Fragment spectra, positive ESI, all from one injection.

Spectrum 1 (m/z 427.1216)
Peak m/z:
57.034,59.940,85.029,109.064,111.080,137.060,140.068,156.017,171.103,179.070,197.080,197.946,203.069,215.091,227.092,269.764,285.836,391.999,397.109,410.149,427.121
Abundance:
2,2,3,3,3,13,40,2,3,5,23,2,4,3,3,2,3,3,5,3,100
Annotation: Low-mass fragments fit 111.080 C7H11O+, 85.029 C4H5O2+. Formula: undetermined. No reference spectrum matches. Retention 0.9 min.

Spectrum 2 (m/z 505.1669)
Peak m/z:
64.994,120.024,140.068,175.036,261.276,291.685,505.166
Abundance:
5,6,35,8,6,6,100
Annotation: The ion is C23H30NaO11+. This scan alone may not settle the call. Retention 0.9 min.

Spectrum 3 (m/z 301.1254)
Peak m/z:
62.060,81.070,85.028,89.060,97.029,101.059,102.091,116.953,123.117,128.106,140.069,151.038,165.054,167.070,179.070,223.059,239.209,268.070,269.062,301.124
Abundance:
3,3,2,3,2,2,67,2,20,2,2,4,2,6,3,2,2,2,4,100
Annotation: The ion is C12H22NaO7+. This ion alone may not settle the call. Retention 0.9 min.

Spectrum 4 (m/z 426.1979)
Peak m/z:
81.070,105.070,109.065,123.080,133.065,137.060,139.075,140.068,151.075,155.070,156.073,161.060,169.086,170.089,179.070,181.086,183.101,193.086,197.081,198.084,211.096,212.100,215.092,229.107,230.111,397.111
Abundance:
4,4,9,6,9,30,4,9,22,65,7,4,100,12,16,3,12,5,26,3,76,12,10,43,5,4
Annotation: C17H32NO11+; most likely C17H28O11 as [M+NH4]+. No structure assigned. Estimated probability 0.90. Retention 1.0 min.
Peak formulas, by exact mass: 229.107 C11H17O5+ loss of C6H15NO6 | 215.092 C10H15O5+ | 211.096 C11H15O4+ | 197.081 C10H13O4+ | 193.086 C11H13O3+ | 183.101 C10H15O3+ | 179.070 C10H11O3+ | 169.086 C9H13O3+ | 155.070 C8H11O3+ | 151.075 C9H11O2+ | 133.065 C9H9O+ | 123.080 C8H11O+ | 109.065 C7H9O+ | 81.070 C6H9+

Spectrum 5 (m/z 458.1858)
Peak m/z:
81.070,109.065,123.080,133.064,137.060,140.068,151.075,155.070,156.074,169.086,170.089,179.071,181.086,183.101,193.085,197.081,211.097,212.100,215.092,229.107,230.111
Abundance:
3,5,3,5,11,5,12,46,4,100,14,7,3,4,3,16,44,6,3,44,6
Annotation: Tentative composition C17H32NO13+. Estimated probability 0.51. Retention 1.0 min.
Peak formulas, by exact mass: 229.107 C11H17O5+ | 211.097 C11H15O4+ | 197.081 C10H13O4+ | 183.101 C10H15O3+ | 179.071 C10H11O3+ | 169.086 C9H13O3+ | 155.070 C8H11O3+ | 151.075 C9H11O2+ | 133.064 C9H9O+ | 109.065 C7H9O+

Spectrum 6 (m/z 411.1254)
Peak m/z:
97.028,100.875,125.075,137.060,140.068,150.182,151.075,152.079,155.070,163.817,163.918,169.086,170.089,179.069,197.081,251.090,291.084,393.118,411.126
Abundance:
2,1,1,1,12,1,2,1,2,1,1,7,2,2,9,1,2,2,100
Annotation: Tentative composition C17H24NaO10+. Estimated probability 0.61. Retention 1.0 min.
Peak formulas, by exact mass: 411.126 C17H24NaO10+ precursor | 291.084 C13H16NaO6+ loss of C4H8O4 | 251.090 C11H16NaO5+ loss of C6H8O5 | 197.081 C10H13O4+ | 179.069 C10H11O3+ | 169.086 C9H13O3+ | 155.070 C8H11O3+ | 151.075 C9H11O2+ | 97.028 C5H5O2+

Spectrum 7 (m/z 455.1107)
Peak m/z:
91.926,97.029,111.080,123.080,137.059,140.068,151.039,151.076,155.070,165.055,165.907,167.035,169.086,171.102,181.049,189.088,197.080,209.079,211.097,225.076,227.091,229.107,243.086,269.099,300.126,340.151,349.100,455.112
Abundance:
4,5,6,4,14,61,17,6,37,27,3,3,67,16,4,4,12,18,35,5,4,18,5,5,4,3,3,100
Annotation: Low-mass fragments fit 171.102 C9H15O3+, 155.070 C8H11O3+, 123.080 C8H11O+, 97.029 C5H5O2+. Formula: undetermined. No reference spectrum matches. Retention 1.0 min.

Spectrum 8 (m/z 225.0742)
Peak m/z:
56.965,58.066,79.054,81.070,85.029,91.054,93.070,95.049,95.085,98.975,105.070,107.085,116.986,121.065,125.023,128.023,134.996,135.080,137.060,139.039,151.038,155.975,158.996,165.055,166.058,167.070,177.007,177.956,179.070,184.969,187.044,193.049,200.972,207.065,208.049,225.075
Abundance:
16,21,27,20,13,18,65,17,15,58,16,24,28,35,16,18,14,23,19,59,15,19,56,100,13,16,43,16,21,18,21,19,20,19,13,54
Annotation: Tentative composition C11H13O5+. This scan alone may not settle the call. Estimated probability 0.75. Retention 1.1 min.
Candidates for C11H12O5 [M+H]+, with the chance of each: Elenolide, CC=C(C=O)C1CC(=O)OC=C1C(=O)OC 0.09 | COC(=O)C1=C(C(=O)OC)C2CC1C1OC21 0.04 | not listed 0.87
Peak formulas, by exact mass: 225.075 C11H13O5+ precursor | 207.065 C11H11O4+ loss of H2O | 193.049 C10H9O4+ loss of CH4O | 179.070 C10H11O3+ loss of CH2O2 | 167.070 C9H11O3+ loss of C2H2O2 | 165.055 C9H9O3+ loss of C2H4O2 | 151.038 C8H7O3+ loss of C3H6O2 | 139.039 C7H7O3+ loss of C4H6O2 | 135.080 C9H11O+ loss of C2H2O4 | 125.023 C6H5O3+ loss of C5H8O2 | 107.085 C8H11+ loss of C3H2O5 | 105.070 C8H9+ loss of C3H4O5 | 95.085 C7H11+ loss of C4H2O5 | 95.049 C6H7O+ loss of C5H6O4 | 93.070 C7H9+ loss of C4H4O5 | 91.054 C7H7+ loss of C4H6O5 | 85.029 C4H5O2+ loss of C7H8O3 | 81.070 C6H9+ loss of C5H4O5 | 79.054 C6H7+ loss of C5H6O5

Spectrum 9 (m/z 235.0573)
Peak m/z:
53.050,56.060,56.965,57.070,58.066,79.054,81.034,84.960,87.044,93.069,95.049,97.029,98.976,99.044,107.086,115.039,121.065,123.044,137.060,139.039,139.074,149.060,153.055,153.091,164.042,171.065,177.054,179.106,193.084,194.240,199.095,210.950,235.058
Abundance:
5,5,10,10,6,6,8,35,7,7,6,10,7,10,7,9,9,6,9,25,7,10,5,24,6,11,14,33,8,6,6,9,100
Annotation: C10H12NaO5+; most likely C10H12O5 as [M+Na]+. No structure assigned. This ion alone may not settle the call. Estimated probability 0.79. Retention 1.1 min.
Peak formulas, by exact mass: 235.058 C10H12NaO5+ precursor | 177.054 C10H9O3+ loss of H3NaO2 | 171.065 C8H11O4+ loss of C2HNaO | 153.055 C8H9O3+ loss of C2H3NaO2 | 149.060 C9H9O2+ loss of CH3NaO3 | 139.074 C8H11O2+ loss of C2HNaO3 | 139.039 C7H7O3+ loss of C3H5NaO2 | 123.044 C7H7O2+ loss of C3H5NaO3 | 115.039 C5H7O3+ loss of C5H5NaO2 | 107.086 C8H11+ loss of C2HNaO5 | 99.044 C5H7O2+ loss of C5H5NaO3 | 97.029 C5H5O2+ loss of C5H7NaO3 | 95.049 C6H7O+ loss of C4H5NaO4 | 93.069 C7H9+ loss of C3H3NaO5 | 87.044 C4H7O2+ loss of C6H5NaO3 | 81.034 C5H5O+ loss of C5H7NaO4 | 79.054 C6H7+ loss of C4H5NaO5 | 57.070 C4H9+ loss of C6H3NaO5

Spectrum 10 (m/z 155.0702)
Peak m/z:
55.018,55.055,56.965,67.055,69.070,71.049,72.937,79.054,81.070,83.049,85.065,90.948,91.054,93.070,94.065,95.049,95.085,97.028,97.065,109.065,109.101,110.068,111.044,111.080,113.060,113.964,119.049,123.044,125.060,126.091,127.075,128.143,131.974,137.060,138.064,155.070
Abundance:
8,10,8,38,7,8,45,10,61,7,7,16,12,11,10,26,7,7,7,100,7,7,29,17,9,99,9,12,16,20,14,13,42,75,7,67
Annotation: C8H11O3+; most likely C8H10O3 as [M+H]+. No structure assigned. Estimated probability 0.73. Retention 1.1 min.
Peak formulas, by exact mass: 155.070 C8H11O3+ precursor | 127.075 C7H11O2+ loss of CO | 125.060 C7H9O2+ loss of CH2O | 123.044 C7H7O2+ loss of CH4O | 119.049 C8H7O+ loss of 2 H2O | 113.060 C6H9O2+ loss of C2H2O | 111.080 C7H11O+ loss of CO2 | 111.044 C6H7O2+ loss of C2H4O | 109.065 C7H9O+ loss of CH2O2 | 97.065 C6H9O+ loss of C2H2O2 | 97.028 C5H5O2+ loss of C3H6O | 95.049 C6H7O+ loss of C2H4O2 | 93.070 C7H9+ loss of CH2O3 | 91.054 C7H7+ loss of CH2O2 + H2O | 85.065 C5H9O+ loss of C3H2O2 | 83.049 C5H7O+ loss of C3H4O2 | 81.070 C6H9+ loss of C2H2O3 | 79.054 C6H7+ loss of C2H4O3 | 71.049 C4H7O+ loss of C4H4O2 | 69.070 C5H9+ loss of C3H2O3 | 67.055 C5H7+ loss of C3H4O3 | 55.055 C4H7+ loss of C4H4O3 | 55.018 C3H3O+ loss of C5H8O2

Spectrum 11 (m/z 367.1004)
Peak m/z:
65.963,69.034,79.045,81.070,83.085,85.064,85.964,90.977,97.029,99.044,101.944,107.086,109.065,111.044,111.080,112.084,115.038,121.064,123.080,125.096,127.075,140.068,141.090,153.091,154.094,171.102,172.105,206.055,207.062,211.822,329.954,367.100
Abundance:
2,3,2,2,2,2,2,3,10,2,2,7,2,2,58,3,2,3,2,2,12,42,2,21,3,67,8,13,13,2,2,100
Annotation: Low-mass fragments fit 171.102 C9H15O3+, 111.080 C7H11O+, 107.086 C8H11+, 97.029 C5H5O2+. Formula: undetermined. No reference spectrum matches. Retention 1.2 min.

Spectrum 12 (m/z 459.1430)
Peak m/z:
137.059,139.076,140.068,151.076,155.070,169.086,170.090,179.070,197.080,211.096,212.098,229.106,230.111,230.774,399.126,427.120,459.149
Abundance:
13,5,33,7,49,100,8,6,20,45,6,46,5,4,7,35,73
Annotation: Low-mass fragments fit 155.070 C8H11O3+, 151.076 C9H11O2+. Formula: undetermined. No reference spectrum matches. Retention 1.2 min.

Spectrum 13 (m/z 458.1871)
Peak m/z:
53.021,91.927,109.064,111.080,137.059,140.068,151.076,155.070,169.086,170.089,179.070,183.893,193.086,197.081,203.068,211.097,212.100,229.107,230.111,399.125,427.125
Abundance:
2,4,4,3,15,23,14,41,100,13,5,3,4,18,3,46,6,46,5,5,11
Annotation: Tentative composition C17H32NO13+. Estimated probability 0.51. Retention 1.2 min.
Peak formulas, by exact mass: 229.107 C11H17O5+ | 211.097 C11H15O4+ | 197.081 C10H13O4+ | 179.070 C10H11O3+ | 169.086 C9H13O3+ | 155.070 C8H11O3+ | 151.076 C9H11O2+

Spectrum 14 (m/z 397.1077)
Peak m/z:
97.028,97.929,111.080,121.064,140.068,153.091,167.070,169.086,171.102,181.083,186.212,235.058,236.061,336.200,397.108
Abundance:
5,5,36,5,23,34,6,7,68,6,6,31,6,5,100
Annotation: Low-mass fragments fit 171.102 C9H15O3+, 111.080 C7H11O+. Formula: undetermined. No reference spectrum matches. Retention 1.2 min.

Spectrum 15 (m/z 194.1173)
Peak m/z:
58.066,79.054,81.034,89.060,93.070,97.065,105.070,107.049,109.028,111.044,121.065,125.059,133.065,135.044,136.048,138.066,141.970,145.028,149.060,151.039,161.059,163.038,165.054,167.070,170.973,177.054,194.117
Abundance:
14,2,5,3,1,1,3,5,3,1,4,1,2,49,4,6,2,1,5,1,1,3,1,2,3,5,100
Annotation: C11H16NO2+; most likely C11H15NO2 as [M+H]+. No structure assigned. Estimated probability 0.82. Retention 1.2 min.
Peak formulas, by exact mass: 194.117 C11H16NO2+ precursor | 149.060 C9H9O2+ loss of C2H7N | 135.044 C8H7O2+ loss of C3H9N | 133.065 C9H9O+ loss of C2H7NO | 109.028 C6H5O2+ loss of C5H11N | 107.049 C7H7O+ loss of C4H9NO | 105.070 C8H9+ loss of C3H7NO2 | 81.034 C5H5O+ loss of C6H11NO | 58.066 C3H8N+ loss of C8H8O2

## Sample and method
Source: Mus musculus
MS platform: Q Exactive
Study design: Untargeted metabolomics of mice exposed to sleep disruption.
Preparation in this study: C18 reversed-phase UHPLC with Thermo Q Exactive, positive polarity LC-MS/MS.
Sample metadata: strain: C57BL/6N; treatment: sleep disruption (group not specified); method: C18 reversed-phase UHPLC, positive mode, Q Exactive
Study: ONR MouseStudy
Keywords: Sleep disruption
Repository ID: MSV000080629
